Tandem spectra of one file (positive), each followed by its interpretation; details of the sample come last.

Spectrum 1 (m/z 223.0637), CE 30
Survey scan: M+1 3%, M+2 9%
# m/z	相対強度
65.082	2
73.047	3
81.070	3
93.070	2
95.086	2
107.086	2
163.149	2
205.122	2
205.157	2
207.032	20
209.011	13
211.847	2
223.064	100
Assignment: By mass alone: 107.086 C8H11+, 95.086 C7H11+, 93.070 C7H9+, 81.070 C6H9+. RT = 14.7 min

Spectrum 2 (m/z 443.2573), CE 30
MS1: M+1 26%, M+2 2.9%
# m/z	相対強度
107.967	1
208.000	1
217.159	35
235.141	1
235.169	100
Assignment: Tentative formulas, best first: C30H35O3+ (score 0.09, explains 83%). RT = 14.9 min

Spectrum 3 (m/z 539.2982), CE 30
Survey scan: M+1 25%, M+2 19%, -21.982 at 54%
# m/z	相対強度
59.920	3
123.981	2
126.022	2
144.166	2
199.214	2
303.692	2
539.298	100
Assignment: Tentative composition C30H44NaO7+. This ion alone may not settle the call. RT = 13.9 min

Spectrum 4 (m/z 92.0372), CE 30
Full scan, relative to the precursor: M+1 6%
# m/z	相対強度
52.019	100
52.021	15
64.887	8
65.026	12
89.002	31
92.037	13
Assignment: Losses from the precursor: HCN to 65.026. By mass alone: 52.019 C3H2N+. RT = 15.6 min

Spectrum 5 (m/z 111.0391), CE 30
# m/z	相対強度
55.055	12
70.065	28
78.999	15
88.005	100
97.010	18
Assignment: Not annotated. The spectrum may be mixed. RT = 14.2 min

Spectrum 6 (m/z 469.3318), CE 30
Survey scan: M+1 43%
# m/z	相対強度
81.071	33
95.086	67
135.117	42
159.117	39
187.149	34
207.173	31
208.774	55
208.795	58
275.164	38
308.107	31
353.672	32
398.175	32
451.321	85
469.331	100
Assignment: Composition C30H45O4+; not identified further. RT = 15.5 min

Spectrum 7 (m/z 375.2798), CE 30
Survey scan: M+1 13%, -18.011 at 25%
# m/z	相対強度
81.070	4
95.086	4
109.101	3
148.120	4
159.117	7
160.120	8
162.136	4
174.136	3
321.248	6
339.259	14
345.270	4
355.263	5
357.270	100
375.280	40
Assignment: Losses from the precursor: H2O to 357.270, 2 H2O to 339.259. By mass alone: 159.117 C12H15+. RT = 13.9 min

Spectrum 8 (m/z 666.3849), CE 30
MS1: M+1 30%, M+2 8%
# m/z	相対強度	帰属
95.086	19	C7H11+
149.133	19	C11H17+
161.133	16	C12H17+
173.133	22	C13H17+
175.149	37	C13H19+
177.164	52	C13H21+
187.149	28	C14H19+
193.159	42	C13H21O+
209.070	20
419.292	32
425.306	21	C28H41O3+
437.305	79	C29H41O3+
455.314	100
473.325	32	C29H45O5+
Assignment: Likely formula C35H52O11 ([M+NH4]+, ion C35H56NO11+). (p = 0.95). RT = 14.2 min

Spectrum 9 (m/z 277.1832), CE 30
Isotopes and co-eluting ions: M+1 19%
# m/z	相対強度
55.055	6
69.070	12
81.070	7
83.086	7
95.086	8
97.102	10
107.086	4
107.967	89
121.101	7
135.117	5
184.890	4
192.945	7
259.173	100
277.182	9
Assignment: Losses from the precursor: H2O to 259.173. Tentative formulas, best first: C14H29O3S+ (score 0.69, explains 71%). If right, neutral C14H28O3S, [M+H]+. Under C14H29O3S+: peaks explained: 259.173 C14H27O2S+, 135.117 C10H15+, 121.101 C9H13+, 107.086 C8H11+, 97.102 C7H13+, 95.086 C7H11+, 83.086 C6H11+, 81.070 C6H9+, 69.070 C5H9+, 55.055 C4H7+. RT = 14.5 min

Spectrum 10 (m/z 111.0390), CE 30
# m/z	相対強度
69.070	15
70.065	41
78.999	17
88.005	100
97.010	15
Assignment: No confident match or formula. The spectrum may be mixed. RT = 16.0 min

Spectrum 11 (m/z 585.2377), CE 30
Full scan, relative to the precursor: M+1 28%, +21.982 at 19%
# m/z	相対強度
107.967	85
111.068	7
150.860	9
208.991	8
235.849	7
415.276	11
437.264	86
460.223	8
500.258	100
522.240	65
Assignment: Tentative formulas, best first: C35H35F2N2O2S+ (score 0.53, explains 84%). If right, neutral C35H34F2N2O2S, [M+H]+. Under C35H35F2N2O2S+: fragment formulas: 500.258 C35H34NO2+, 437.264 C32H34F+. RT = 16.6 min

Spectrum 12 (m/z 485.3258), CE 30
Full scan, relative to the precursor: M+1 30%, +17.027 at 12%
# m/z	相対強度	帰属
55.055	20	C4H7+
109.101	19	C8H13+
145.102	14	C11H13+
149.096	49	C10H13O+
159.117	14	C12H15+
175.148	33	C13H19+
185.133	19	C14H17+
217.159	16	C15H21O+
337.253	18	C24H33O+
421.308	52
439.323	100
449.306	23	C30H41O3+ (2 H2O lost)
467.319	55
485.328	53	C30H45O5+ precursor
Assignment: Likely formula C30H44O5 ([M+H]+, ion C30H45O5+). Class: Prenol lipids. (p = 0.84). RT = 16.0 min

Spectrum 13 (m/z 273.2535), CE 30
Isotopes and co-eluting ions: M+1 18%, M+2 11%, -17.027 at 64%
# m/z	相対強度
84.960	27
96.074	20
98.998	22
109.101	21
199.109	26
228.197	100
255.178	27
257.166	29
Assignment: Composition C15H33N2O2+; not identified further. This ion alone may not settle the call. RT = 16.0 min

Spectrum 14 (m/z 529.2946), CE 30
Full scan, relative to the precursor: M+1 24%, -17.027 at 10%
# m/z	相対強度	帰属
56.917	4
75.055	3
93.070	4	C7H9+
95.086	6	C7H11+
126.022	18	C2H8NO3S+
305.225	4	C15H33N2O2S+
323.235	5
333.221	4
351.233	3
387.253	60	C24H35O4+
494.254	12
512.268	100	C26H42NO7S+ (NH3 lost)
Assignment: Tentative composition C26H45N2O7S+. The call may need more than this one scan. (p = 0.78). RT = 13.8 min

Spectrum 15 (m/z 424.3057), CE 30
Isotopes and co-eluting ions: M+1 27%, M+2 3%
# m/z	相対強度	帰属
135.117	2
145.101	2
147.117	2
157.101	2
175.112	3
177.127	2
189.127	2
317.227	3
335.237	14	C24H31O+ (H11NO4 lost)
343.263	3
353.248	29	C24H33O2+ (H9NO3 lost)
371.258	26	C24H35O3+ (2 H2O + NH3 lost)
389.269	100	C24H37O4+ (H2O + NH3 lost)
424.307	6	C24H42NO5+ precursor
Assignment: Likely CC(CCC(=O)O)C1CCC2C3C(=O)C(O)C4CC(O)CCC4(C)C3CCC12C or a close isomer (C24H38O5, [M+NH4]+). Class: Steroids and steroid derivatives. (p = 0.74). RT = 14.7 min.
Ranked candidates for C24H38O5 [M+NH4]+: CC(CCC(=O)O)C1CCC2C3C(=O)C(O)C4CC(O)CCC4(C)C3CCC12C 0.14; something else 0.86

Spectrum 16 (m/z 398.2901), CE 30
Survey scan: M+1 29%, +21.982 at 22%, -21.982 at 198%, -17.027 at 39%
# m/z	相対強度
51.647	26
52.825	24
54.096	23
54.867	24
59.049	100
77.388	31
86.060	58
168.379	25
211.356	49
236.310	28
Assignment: Composition C22H40NO5+; not identified further. A better scan would help confirm this. Some main peaks are unassigned, so the spectrum may be mixed. RT = 14.0 min

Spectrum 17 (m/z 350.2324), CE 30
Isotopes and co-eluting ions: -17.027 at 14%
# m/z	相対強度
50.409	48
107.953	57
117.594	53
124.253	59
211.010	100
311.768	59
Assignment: Tentative composition C20H32NO4+. Some main peaks are unassigned, so the spectrum may be mixed. RT = 14.5 min

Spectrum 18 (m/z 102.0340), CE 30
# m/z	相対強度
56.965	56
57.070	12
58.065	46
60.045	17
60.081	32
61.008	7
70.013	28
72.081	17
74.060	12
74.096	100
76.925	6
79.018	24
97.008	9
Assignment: Unassigned. The spectrum may be mixed. RT = 14.4 min

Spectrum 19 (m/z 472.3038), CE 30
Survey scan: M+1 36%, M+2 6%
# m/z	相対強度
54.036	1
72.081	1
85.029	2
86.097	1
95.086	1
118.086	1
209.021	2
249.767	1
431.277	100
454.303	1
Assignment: Tentative formulas, best first: C21H47NO8P+ (score 0.57, explains 79%). RT = 14.3 min

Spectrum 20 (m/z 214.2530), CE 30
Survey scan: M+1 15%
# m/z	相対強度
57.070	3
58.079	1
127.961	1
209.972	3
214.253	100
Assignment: Composition C14H32N+; not identified further. RT = 15.6 min

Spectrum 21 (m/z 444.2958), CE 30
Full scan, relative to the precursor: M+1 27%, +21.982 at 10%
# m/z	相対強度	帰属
67.054	5	C5H7+
81.070	7	C6H9+
84.045	39	C4H6NO+
95.086	5	C7H11+
102.055	20	C4H8NO2+
109.101	3
130.050	100	C5H8NO3+
148.061	71	C5H10NO4+
261.224	2
279.232	47	C18H31O2+
297.244	9
343.331	2
426.283	3
444.297	7	C23H42NO7+ precursor
Assignment: Tentatively 2-(17-carboxyheptadecanoylamino)pentanedioic acid, O=C(O)CCCCCCCCCCCCCCCCC(=O)NC(CCC(=O)O)C(=O)O or a related isomer (C23H41NO7, [M+H]+). (p = 0.52). RT = 14.2 min.
Ranked candidates for C23H41NO7 [M+H]+: 2-(17-carboxyheptadecanoylamino)pentanedioic acid, O=C(O)CCCCCCCCCCCCCCCCC(=O)NC(CCC(=O)O)C(=O)O 0.17; O=C(O)CCC(NC(=O)CCCCCCCC1OC1CCCCCCCCO)C(=O)O (in silico) 0.05; CCCCCCC(O)CC1OC1CCCCCCCC(=O)NC(CCC(=O)O)C(=O)O (in silico) 0.04; something else 0.74

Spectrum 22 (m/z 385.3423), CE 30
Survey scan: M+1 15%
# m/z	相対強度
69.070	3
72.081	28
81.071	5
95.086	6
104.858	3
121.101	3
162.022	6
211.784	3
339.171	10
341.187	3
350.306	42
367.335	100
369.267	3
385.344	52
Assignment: Composition C22H45N2O3+; not identified further. A better scan would help confirm this. RT = 14.9 min

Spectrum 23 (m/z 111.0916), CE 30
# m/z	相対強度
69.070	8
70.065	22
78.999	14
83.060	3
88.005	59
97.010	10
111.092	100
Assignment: Tentative composition C6H11N2+. The spectrum may be mixed. RT = 16.0 min

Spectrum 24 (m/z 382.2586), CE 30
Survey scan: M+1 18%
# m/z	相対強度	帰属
71.929	2
97.101	3
165.091	29	C10H13O2+
203.107	6	C13H15O2+
283.168	8
301.180	37	C19H25O3+ (C2H11NO2 lost)
319.191	100	C19H27O4+ (C2H9NO lost)
359.030	4
382.264	3	C21H36NO5+ precursor
Assignment: Likely formula C21H32O5 ([M+NH4]+, ion C21H36NO5+). (p = 0.72). RT = 14.9 min

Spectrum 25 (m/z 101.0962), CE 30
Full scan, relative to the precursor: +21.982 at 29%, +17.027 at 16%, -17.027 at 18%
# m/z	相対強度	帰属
55.055	91	C4H7+ (C2H6O lost)
56.965	14
57.070	15	C4H9+ (C2H4O lost)
59.049	53	C3H7O+ (C3H6 lost)
63.039	12
79.018	13
83.086	100	C6H11+ (H2O lost)
84.882	12
87.952	10
89.002	18
101.096	15	C6H13O+ precursor
Assignment: Likely formula C6H12O ([M+H]+, ion C6H13O+). (p = 0.86). RT = 14.0 min.
Ranked candidates for C6H12O [M+H]+: Ethyl isopropyl ketone, CCC(=O)C(C)C 0.12; Methyl isobutyl ketone, CC(=O)CC(C)C 0.03; something else 0.85

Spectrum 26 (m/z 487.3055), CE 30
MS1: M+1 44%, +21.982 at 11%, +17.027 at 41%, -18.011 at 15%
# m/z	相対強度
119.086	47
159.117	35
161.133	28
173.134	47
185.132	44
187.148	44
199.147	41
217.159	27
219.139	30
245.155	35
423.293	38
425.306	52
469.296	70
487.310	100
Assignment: Losses from the precursor: H2O to 469.296. By mass alone: 161.133 C12H17+, 159.117 C12H15+, 119.086 C9H11+. RT = 14.1 min

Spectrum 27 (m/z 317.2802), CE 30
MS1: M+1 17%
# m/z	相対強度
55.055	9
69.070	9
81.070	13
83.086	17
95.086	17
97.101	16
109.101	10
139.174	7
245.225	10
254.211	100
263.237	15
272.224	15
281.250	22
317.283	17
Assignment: Tentative formulas, best first: C17H37N2O3+ (score 0.70, explains 64%). If right, neutral C17H36N2O3, [M+H]+. Under C17H37N2O3+: main product ions: 254.211 C15H28NO2+, 109.101 C8H13+, 97.101 C7H13+, 95.086 C7H11+, 83.086 C6H11+, 81.070 C6H9+, 69.070 C5H9+, 55.055 C4H7+. RT = 15.1 min

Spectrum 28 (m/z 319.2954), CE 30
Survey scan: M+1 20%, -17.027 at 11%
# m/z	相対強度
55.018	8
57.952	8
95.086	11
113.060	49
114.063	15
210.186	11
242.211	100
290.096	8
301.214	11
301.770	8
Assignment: By mass alone: 113.060 C6H9O2+, 55.018 C3H3O+. Tentative formulas, best first: C17H39N2O3+ (score 0.32, explains 47%). RT = 15.7 min

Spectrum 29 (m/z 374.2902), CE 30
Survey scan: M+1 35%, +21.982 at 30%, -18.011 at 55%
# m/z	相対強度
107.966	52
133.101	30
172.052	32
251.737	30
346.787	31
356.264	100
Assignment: Tentative composition C20H40NO5+. RT = 15.4 min

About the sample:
MS platform: Thermo Q Exactive Orbitrap
Sample: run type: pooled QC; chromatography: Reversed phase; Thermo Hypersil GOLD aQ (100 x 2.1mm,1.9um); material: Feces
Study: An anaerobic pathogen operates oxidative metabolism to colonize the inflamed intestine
